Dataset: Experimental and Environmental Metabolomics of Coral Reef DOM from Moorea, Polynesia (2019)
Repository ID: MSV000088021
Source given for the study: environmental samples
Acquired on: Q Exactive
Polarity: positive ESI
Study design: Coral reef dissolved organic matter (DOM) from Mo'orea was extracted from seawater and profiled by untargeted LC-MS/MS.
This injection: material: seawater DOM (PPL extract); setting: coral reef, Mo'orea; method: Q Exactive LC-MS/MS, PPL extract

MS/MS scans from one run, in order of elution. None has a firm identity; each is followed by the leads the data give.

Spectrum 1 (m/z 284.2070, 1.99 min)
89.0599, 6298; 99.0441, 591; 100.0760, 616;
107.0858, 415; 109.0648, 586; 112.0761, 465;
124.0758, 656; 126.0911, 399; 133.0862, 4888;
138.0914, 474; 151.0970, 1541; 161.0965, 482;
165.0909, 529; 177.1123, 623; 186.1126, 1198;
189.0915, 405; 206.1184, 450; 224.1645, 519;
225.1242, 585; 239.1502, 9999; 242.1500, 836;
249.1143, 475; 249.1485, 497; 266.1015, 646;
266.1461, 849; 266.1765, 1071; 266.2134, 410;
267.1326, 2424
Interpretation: Likely formula C12H26O6 ([M+NH4]+, ion C12H30NO6+). (p = 0.87).
Fragment ions: 239.1502 C10H23O6+ (loss of C2H7N); 186.1126 C9H16NO3+ (loss of C3H14O3); 151.0970 C6H15O4+; 133.0862 C6H13O3+; 109.0648 C7H9O+; 107.0858 C8H11+; 99.0441 C5H7O2+; 89.0599 C4H9O2+
Structure candidates for C12H26O6 [M+NH4]+, most likely first: 3,6,9,12,15-Pentaoxaheptadecan-1-ol, CCOCCOCCOCCOCCOCCO 41%; something else 59%

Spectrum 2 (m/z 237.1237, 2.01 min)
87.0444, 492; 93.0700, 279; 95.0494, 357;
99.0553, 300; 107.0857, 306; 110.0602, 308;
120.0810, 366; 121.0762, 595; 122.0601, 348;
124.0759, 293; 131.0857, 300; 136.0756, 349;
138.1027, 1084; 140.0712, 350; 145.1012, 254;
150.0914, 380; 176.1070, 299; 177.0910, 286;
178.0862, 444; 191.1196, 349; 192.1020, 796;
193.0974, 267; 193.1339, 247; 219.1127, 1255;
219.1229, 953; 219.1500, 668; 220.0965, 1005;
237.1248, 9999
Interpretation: Best ion formula, uncertain: C12H17N2O3+. (p = 0.75).
Fragment ions: 237.1248 C12H17N2O3+ (precursor); 220.0965 C12H14NO3+ (loss of NH3); 219.1127 C12H15N2O2+ (loss of H2O); 193.1339 C11H17N2O+ (loss of CO2); 193.0974 C10H13N2O2+ (loss of C2H4O); 192.1020 C11H14NO2+ (loss of CH3NO); 178.0862 C10H12NO2+ (loss of C2H5NO); 177.0910 C11H13O2+ (loss of CH4N2O); 176.1070 C11H14NO+ (loss of CH3NO2); 150.0914 C9H12NO+ (loss of C3H5NO2); 145.1012 C11H13+ (loss of CH4N2O3); 140.0712 C7H10NO2+ (loss of C5H7NO); 136.0756 C8H10NO+; 131.0857 C10H11+; 124.0759 C7H10NO+; 122.0601 C7H8NO+; 121.0762 C7H9N2+; 120.0810 C8H10N+; 110.0602 C6H8NO+; 107.0857 C8H11+; 99.0553 C4H7N2O+; 95.0494 C6H7O+; 93.0700 C7H9+; 87.0444 C4H7O2+

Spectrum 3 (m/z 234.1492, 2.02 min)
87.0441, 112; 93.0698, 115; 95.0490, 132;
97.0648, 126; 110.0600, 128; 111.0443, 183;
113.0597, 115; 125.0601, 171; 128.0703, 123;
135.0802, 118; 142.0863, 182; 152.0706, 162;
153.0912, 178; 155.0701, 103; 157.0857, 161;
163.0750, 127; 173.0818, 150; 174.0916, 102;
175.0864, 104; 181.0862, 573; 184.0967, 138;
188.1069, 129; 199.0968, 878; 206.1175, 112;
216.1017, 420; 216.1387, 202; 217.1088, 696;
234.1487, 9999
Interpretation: Composition C14H20NO2+; not identified further. This scan alone may not settle the call.

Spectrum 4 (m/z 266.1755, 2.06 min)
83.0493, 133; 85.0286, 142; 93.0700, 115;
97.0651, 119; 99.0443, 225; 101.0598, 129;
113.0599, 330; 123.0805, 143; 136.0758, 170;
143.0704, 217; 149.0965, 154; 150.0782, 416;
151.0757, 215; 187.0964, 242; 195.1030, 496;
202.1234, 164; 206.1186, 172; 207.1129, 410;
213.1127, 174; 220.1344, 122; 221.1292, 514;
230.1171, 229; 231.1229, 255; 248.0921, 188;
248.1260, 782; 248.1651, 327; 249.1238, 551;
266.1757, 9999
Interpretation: Likely formula C15H23NO3 ([M+H]+, ion C15H24NO3+).

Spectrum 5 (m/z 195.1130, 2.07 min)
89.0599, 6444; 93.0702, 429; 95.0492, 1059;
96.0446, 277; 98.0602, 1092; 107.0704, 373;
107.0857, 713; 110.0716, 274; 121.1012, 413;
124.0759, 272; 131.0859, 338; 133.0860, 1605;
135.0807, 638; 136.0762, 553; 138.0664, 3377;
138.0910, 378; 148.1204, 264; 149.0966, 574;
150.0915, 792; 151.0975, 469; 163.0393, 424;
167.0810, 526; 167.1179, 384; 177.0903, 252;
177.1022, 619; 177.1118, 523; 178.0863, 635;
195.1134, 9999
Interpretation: Likely formula C10H14N2O2 ([M+H]+, ion C10H15N2O2+). (p = 0.72).
Fragment ions: 195.1134 C10H15N2O2+ (precursor); 178.0863 C10H12NO2+ (loss of NH3); 177.1022 C10H13N2O+ (loss of H2O); 167.1179 C9H15N2O+ (loss of CO); 167.0810 C8H11N2O2+ (loss of C2H4); 150.0915 C9H12NO+ (loss of CH3NO); 138.0910 C8H12NO+ (loss of C2H3NO); 136.0762 C8H10NO+ (loss of C2H5NO); 135.0807 C9H11O+ (loss of CH4N2O); 124.0759 C7H10NO+ (loss of C3H5NO); 107.0857 C8H11+ (loss of C2H4N2O2); 98.0602 C5H8NO+ (loss of C5H7NO); 96.0446 C5H6NO+ (loss of C5H9NO); 95.0492 C6H7O+; 93.0702 C7H9+
Structure candidates for C10H14N2O2 [M+H]+, most likely first: O=C1C2CCCN2C(=O)C2CCCN12 10%; Laccarin, CC(O)=C1C(O)=NC2C1=NCCC2C 4%; something else 86%

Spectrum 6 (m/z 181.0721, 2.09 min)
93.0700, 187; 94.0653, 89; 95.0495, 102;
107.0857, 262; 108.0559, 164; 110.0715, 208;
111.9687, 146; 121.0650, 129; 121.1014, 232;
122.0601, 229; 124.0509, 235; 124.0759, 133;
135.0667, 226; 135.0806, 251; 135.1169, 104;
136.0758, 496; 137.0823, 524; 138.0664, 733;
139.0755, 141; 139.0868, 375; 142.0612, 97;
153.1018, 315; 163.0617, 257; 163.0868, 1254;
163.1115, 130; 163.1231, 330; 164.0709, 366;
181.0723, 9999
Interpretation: Likely formula C7H8N4O2 ([M+H]+, ion C7H9N4O2+).

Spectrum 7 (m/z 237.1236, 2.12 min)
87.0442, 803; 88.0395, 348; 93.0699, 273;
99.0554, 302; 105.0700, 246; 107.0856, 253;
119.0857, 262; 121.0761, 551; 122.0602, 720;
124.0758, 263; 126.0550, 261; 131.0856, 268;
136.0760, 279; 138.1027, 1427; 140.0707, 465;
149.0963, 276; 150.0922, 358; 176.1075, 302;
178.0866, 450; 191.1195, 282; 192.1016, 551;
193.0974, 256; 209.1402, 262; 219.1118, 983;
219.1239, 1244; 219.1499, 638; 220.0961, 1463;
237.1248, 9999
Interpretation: Best ion formula, uncertain: C12H17N2O3+. (p = 0.75).
Fragment ions: 237.1248 C12H17N2O3+ (precursor); 220.0961 C12H14NO3+ (loss of NH3); 193.0974 C10H13N2O2+ (loss of C2H4O); 192.1016 C11H14NO2+ (loss of CH3NO); 178.0866 C10H12NO2+ (loss of C2H5NO); 176.1075 C11H14NO+ (loss of CH3NO2); 150.0922 C9H12NO+ (loss of C3H5NO2); 149.0963 C10H13O+ (loss of C2H4N2O2); 140.0707 C7H10NO2+ (loss of C5H7NO); 136.0760 C8H10NO+; 131.0856 C10H11+; 126.0550 C6H8NO2+; 124.0758 C7H10NO+; 122.0602 C7H8NO+; 121.0761 C7H9N2+; 119.0857 C9H11+; 107.0856 C8H11+; 105.0700 C8H9+; 99.0554 C4H7N2O+; 93.0699 C7H9+; 88.0395 C3H6NO2+; 87.0442 C4H7O2+

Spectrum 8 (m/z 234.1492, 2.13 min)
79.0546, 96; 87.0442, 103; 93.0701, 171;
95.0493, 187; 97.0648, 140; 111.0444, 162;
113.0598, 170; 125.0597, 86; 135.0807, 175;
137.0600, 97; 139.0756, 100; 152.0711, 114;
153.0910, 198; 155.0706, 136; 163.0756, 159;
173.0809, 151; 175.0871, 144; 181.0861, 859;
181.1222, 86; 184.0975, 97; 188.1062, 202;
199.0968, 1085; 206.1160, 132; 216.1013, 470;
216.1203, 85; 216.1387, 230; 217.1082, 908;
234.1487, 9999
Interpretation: Composition C14H20NO2+; not identified further. This scan alone may not settle the call.

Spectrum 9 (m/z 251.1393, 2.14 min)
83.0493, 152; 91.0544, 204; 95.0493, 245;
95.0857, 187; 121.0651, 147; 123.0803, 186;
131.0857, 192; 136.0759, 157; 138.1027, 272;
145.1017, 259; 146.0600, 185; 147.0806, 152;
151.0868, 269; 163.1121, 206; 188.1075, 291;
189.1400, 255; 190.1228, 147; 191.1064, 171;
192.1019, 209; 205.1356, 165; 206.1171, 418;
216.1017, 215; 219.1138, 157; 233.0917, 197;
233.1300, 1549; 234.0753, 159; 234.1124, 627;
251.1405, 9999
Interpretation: Composition C13H19N2O3+; not identified further. (p = 0.99).
Fragment ions: 251.1405 C13H19N2O3+ (precursor); 234.1124 C13H16NO3+ (loss of NH3); 219.1138 C12H15N2O2+ (loss of CH4O); 216.1017 C13H14NO2+ (loss of H2O + NH3); 206.1171 C12H16NO2+ (loss of CH3NO); 192.1019 C11H14NO2+ (loss of C2H5NO); 191.1064 C12H15O2+ (loss of CH4N2O); 190.1228 C12H16NO+ (loss of CH3NO2); 188.1075 C12H14NO+ (loss of CH5NO2); 163.1121 C11H15O+ (loss of C2H4N2O2); 151.0868 C8H11N2O+; 147.0806 C10H11O+; 146.0600 C9H8NO+; 145.1017 C11H13+; 136.0759 C8H10NO+; 131.0857 C10H11+; 123.0803 C8H11O+; 121.0651 C8H9O+; 95.0857 C7H11+; 95.0493 C6H7O+; 91.0544 C7H7+; 83.0493 C5H7O+

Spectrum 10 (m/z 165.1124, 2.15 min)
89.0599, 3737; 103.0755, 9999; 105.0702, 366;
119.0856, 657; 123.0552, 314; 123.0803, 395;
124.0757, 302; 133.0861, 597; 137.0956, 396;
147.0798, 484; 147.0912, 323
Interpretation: Tentatively Triethylene glycol monomethyl ether, COCCOCCOCCO or a related isomer (C7H16O4, [M+H]+). (p = 0.51).
Fragment ions: 133.0861 C6H13O3+ (loss of CH4O); 103.0755 C5H11O2+ (loss of C2H6O2); 89.0599 C4H9O2+ (loss of C3H8O2)
Structure candidates for C7H16O4 [M+H]+, most likely first: Triethylene glycol monomethyl ether, COCCOCCOCCO 10%; something else 90%

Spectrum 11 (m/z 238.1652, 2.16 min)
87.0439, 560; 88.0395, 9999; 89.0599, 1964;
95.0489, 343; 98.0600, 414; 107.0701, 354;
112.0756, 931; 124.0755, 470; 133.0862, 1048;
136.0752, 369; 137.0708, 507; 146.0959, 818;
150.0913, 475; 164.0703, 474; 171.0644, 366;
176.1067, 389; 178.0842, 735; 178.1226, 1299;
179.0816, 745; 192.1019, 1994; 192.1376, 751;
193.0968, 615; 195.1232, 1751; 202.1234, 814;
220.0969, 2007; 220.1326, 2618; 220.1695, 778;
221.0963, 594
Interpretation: Likely formula C10H23NO5 ([M+H]+, ion C10H24NO5+). (p = 0.75).
Fragment ions: 195.1232 C8H19O5+ (loss of C2H5N); 150.0913 C9H12NO+ (loss of CH12O4); 133.0862 C6H13O3+; 124.0755 C7H10NO+; 112.0756 C6H10NO+; 98.0600 C5H8NO+; 89.0599 C4H9O2+; 88.0395 C3H6NO2+; 87.0439 C4H7O2+
Structure candidates for C10H23NO5 [M+H]+, most likely first: 2-[2-[2-[2-(2-aminoethoxy)ethoxy]ethoxy]ethoxy]ethanol, NCCOCCOCCOCCOCCO 27%; something else 73%

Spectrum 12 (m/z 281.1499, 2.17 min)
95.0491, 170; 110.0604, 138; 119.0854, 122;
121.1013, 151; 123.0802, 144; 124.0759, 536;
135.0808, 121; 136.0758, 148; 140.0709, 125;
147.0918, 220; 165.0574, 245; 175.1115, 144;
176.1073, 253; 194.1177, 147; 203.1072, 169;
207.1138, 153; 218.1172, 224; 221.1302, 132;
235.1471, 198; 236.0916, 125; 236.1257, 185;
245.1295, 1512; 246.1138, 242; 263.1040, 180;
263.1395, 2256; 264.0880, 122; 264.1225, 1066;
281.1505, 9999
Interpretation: Composition C14H21N2O4+; not identified further. This scan alone may not settle the call. (p = 0.93).
Fragment ions: 281.1505 C14H21N2O4+ (precursor); 264.1225 C14H18NO4+ (loss of NH3); 263.1395 C14H19N2O3+ (loss of H2O); 245.1295 C14H17N2O2+ (loss of 2 H2O); 236.0916 C12H14NO4+ (loss of C2H7N); 218.1172 C13H16NO2+ (loss of CH5NO2); 207.1138 C11H15N2O2+ (loss of C3H6O2); 203.1072 C13H15O2+ (loss of CH6N2O2); 194.1177 C11H16NO2+ (loss of C3H5NO2); 176.1073 C11H14NO+; 175.1115 C12H15O+; 165.0574 C12H7N+•; 147.0918 C9H11N2+; 140.0709 C7H10NO2+; 136.0758 C8H10NO+; 135.0808 C9H11O+; 124.0759 C7H10NO+; 123.0802 C8H11O+; 119.0854 C9H11+; 110.0604 C6H8NO+; 95.0491 C6H7O+

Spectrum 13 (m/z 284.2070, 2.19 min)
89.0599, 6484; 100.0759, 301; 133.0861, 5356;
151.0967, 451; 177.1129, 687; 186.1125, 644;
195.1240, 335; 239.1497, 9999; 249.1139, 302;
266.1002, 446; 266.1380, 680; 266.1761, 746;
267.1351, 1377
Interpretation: Likely formula C12H26O6 ([M+NH4]+, ion C12H30NO6+). (p = 0.90).
Fragment ions: 239.1497 C10H23O6+ (loss of C2H7N); 186.1125 C9H16NO3+ (loss of C3H14O3); 151.0967 C6H15O4+; 133.0861 C6H13O3+; 89.0599 C4H9O2+
Structure candidates for C12H26O6 [M+NH4]+, most likely first: 3,6,9,12,15-Pentaoxaheptadecan-1-ol, CCOCCOCCOCCOCCOCCO 41%; something else 59%

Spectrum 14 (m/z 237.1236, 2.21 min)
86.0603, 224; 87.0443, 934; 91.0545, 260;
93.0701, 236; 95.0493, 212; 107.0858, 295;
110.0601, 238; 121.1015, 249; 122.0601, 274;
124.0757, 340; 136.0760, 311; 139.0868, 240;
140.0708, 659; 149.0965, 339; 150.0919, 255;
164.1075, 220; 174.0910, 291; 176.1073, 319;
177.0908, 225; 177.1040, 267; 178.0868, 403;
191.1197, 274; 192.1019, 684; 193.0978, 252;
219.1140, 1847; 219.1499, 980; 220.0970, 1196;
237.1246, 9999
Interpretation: Composition C12H17N2O3+; not identified further. This scan alone may not settle the call. (p = 0.97).
Fragment ions: 237.1246 C12H17N2O3+ (precursor); 220.0970 C12H14NO3+ (loss of NH3); 219.1140 C12H15N2O2+ (loss of H2O); 193.0978 C10H13N2O2+ (loss of C2H4O); 192.1019 C11H14NO2+ (loss of CH3NO); 178.0868 C10H12NO2+ (loss of C2H5NO); 177.0908 C11H13O2+ (loss of CH4N2O); 176.1073 C11H14NO+ (loss of CH3NO2); 174.0910 C11H12NO+ (loss of CH5NO2); 164.1075 C10H14NO+ (loss of C2H3NO2); 150.0919 C9H12NO+ (loss of C3H5NO2); 149.0965 C10H13O+ (loss of C2H4N2O2); 140.0708 C7H10NO2+ (loss of C5H7NO); 139.0868 C7H11N2O+ (loss of C5H6O2); 136.0760 C8H10NO+; 124.0757 C7H10NO+; 122.0601 C7H8NO+; 110.0601 C6H8NO+; 107.0858 C8H11+; 95.0493 C6H7O+; 93.0701 C7H9+; 91.0545 C7H7+; 87.0443 C4H7O2+; 86.0603 C4H8NO+

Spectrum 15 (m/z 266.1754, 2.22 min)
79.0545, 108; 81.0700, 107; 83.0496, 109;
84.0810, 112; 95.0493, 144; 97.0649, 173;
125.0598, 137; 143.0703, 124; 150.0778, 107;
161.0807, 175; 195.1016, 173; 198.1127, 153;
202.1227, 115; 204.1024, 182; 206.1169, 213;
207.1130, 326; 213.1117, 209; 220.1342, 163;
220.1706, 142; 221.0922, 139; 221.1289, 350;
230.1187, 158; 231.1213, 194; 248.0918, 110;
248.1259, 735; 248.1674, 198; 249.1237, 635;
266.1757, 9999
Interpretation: Likely formula C15H23NO3 ([M+H]+, ion C15H24NO3+).

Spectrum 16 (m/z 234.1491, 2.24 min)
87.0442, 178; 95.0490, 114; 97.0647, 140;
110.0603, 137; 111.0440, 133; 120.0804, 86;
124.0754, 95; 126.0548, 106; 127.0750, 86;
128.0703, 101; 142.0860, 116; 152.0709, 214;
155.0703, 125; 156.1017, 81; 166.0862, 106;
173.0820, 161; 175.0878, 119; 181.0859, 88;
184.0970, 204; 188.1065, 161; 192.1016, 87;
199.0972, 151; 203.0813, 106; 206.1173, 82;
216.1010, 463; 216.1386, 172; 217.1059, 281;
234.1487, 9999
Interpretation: Best ion formula, uncertain: C14H20NO2+. (p = 0.88).
Fragment ions: 234.1487 C14H20NO2+ (precursor); 216.1386 C14H18NO+ (loss of H2O); 206.1173 C12H16NO2+ (loss of C2H4); 192.1016 C11H14NO2+ (loss of C3H6); 188.1065 C12H14NO+ (loss of C2H6O); 166.0862 C9H12NO2+ (loss of C5H8); 156.1017 C8H14NO2+ (loss of C6H6); 152.0709 C8H10NO2+ (loss of C6H10); 142.0860 C7H12NO2+ (loss of C7H8); 128.0703 C6H10NO2+; 127.0750 C7H11O2+; 126.0548 C6H8NO2+; 124.0754 C7H10NO+; 120.0804 C8H10N+; 111.0440 C6H7O2+; 110.0603 C6H8NO+; 97.0647 C6H9O+; 95.0490 C6H7O+; 87.0442 C4H7O2+

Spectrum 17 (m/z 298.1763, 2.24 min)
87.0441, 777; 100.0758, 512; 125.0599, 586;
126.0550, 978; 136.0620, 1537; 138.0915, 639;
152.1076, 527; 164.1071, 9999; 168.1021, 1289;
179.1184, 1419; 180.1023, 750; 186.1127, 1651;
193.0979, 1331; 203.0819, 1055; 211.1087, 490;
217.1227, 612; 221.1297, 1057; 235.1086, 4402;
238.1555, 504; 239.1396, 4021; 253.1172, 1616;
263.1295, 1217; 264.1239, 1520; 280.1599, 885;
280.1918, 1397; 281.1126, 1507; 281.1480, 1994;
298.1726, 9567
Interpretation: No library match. Ranked ion formulas (unconfirmed): C14H24N3O4+ (score 0.92, explains 60%). The first would be C14H23N3O4 as [M+H]+. Assuming C14H24N3O4+: fragment formulas: 239.1396 C12H19N2O3+, 238.1555 C12H20N3O2+, 235.1086 C12H15N2O3+, 211.1087 C10H15N2O3+, 203.0819 C11H11N2O2+, 193.0979 C10H13N2O2+, 186.1127 C9H16NO3+, 180.1023 C10H14NO2+, 179.1184 C10H15N2O+, 168.1021 C9H14NO2+, 164.1071 C10H14NO+, 152.1076 C9H14NO+, 138.0915 C8H12NO+, 126.0550 C6H8NO2+, 125.0599 C7H9O2+, 100.0758 C5H10NO+, 87.0441 C4H7O2+.

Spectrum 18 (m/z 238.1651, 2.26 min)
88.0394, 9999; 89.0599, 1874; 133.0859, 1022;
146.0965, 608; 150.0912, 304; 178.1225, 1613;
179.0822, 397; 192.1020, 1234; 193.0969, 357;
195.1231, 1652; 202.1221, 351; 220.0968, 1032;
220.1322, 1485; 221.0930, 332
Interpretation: Likely formula C10H23NO5 ([M+H]+, ion C10H24NO5+). (p = 0.75).
Fragment ions: 195.1231 C8H19O5+ (loss of C2H5N); 133.0859 C6H13O3+; 89.0599 C4H9O2+; 88.0394 C3H6NO2+
Structure candidates for C10H23NO5 [M+H]+, most likely first: 2-[2-[2-[2-(2-aminoethoxy)ethoxy]ethoxy]ethoxy]ethanol, NCCOCCOCCOCCOCCO 27%; something else 73%

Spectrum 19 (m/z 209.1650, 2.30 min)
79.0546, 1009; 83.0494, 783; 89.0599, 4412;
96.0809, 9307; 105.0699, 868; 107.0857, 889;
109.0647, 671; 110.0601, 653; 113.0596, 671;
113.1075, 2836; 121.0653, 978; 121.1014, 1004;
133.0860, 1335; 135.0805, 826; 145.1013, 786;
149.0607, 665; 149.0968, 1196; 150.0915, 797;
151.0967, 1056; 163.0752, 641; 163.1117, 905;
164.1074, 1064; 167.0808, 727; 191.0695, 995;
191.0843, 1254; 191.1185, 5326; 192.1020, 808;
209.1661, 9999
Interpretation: Best ion formula, uncertain: C12H21N2O+. This scan alone may not settle the call. (p = 0.87).
Fragment ions: 209.1661 C12H21N2O+ (precursor); 164.1074 C10H14NO+ (loss of C2H7N); 163.1117 C11H15O+ (loss of CH6N2); 150.0915 C9H12NO+ (loss of C3H9N); 149.0968 C10H13O+ (loss of C2H8N2); 145.1013 C11H13+ (loss of CH8N2O); 135.0805 C9H11O+ (loss of C3H10N2); 121.0653 C8H9O+ (loss of C4H12N2); 113.1075 C6H13N2+ (loss of C6H8O); 110.0601 C6H8NO+ (loss of C6H13N); 109.0647 C7H9O+; 107.0857 C8H11+; 105.0699 C8H9+; 96.0809 C6H10N+; 83.0494 C5H7O+; 79.0546 C6H7+
